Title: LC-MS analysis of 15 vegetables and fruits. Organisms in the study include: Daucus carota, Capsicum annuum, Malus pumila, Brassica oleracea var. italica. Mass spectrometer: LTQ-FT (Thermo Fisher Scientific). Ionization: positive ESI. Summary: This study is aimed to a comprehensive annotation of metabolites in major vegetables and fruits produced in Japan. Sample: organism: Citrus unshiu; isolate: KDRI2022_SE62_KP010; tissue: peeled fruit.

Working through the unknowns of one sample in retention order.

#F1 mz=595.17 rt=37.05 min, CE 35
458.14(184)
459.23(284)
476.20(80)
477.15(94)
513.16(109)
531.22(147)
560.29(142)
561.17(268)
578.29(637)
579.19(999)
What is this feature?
Tentative composition C27H31O15+. The call may need more than this one scan.

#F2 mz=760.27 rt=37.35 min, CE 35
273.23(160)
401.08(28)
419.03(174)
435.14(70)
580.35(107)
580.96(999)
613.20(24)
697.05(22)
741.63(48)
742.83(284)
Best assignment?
Tentative composition C33H46NO19+. The call may need more than this one scan.

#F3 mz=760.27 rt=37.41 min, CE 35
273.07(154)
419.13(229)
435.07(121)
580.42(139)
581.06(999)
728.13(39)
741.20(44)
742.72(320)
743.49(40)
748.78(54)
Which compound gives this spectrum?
Tentative composition C33H46NO19+. The call may need more than this one scan.

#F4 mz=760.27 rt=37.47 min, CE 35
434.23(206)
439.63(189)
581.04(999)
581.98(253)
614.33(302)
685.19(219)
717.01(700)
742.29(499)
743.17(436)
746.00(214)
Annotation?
Tentative composition C33H46NO19+. The call may need more than this one scan.

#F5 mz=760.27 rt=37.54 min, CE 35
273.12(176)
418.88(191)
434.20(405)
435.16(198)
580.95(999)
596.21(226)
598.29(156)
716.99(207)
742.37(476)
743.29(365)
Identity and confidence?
Tentative composition C33H46NO19+. The call may need more than this one scan.

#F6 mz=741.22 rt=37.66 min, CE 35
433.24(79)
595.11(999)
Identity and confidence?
Tentative composition C33H41O19+. The call may need more than this one scan. Estimated probability 0.59.

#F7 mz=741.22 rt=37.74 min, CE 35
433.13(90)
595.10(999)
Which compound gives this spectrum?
Tentative composition C33H41O19+. The call may need more than this one scan. Estimated probability 0.65.

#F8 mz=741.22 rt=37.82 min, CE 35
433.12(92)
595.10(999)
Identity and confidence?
Tentative composition C33H41O19+. The call may need more than this one scan. Estimated probability 0.62.

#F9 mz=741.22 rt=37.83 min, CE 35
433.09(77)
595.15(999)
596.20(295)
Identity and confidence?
Tentative composition C33H41O19+. The call may need more than this one scan. Estimated probability 0.61.

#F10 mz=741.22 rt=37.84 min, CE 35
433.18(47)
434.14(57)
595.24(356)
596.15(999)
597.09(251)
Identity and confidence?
Tentative composition C33H41O19+. The call may need more than this one scan.

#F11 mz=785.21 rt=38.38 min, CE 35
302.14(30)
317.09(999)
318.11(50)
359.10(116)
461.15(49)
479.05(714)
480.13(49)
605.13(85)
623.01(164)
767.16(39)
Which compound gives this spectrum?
Tentative composition C34H41O21+. The call may need more than this one scan.

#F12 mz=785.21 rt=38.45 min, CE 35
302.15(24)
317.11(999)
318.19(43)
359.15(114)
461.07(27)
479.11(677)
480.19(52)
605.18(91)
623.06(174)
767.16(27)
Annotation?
Tentative composition C34H41O21+. The call may need more than this one scan. Estimated probability 0.74.

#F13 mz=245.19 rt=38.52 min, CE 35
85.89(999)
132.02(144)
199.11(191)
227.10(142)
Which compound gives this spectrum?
Tentative composition C12H25N2O3+. The call may need more than this one scan.

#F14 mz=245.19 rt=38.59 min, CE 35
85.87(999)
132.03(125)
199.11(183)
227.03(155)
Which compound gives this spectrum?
Tentative composition C12H25N2O3+. The call may need more than this one scan.

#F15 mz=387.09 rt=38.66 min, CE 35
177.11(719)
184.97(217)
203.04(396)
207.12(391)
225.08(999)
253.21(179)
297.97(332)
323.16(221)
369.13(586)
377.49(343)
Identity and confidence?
Tentative composition C16H19O11+. The call may need more than this one scan.
